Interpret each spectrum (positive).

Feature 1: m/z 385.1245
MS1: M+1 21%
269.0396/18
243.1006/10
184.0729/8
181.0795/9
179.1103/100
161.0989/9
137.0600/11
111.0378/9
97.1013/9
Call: Small ions: 137.0600 C8H9O2+, 97.1013 C7H13+. Observed at 329 s. Energy setting: 30.

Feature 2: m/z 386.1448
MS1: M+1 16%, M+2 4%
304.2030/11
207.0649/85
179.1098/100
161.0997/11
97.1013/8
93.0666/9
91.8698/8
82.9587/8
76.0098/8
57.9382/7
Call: Composition C17H24NO9+; not identified further. This scan alone may not settle the call. Some main peaks are unassigned, so the spectrum may be mixed. Observed at 329 s. Energy setting: 30.

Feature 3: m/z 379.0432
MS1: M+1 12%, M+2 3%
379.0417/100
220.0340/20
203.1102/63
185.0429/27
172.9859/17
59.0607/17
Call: Composition C15H16KO9+; not identified further. This ion alone may not settle the call. Observed at 329 s. Energy setting: 30.

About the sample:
Source: Arabidopsis thaliana
Mass spectrometer: Thermo Q Exactive HF hybrid Orbitrap
Material: plant tissue
Method: HILIC amide, positive mode
Data set: Arabidopsis Nit1 knockout metabolomics
Accession: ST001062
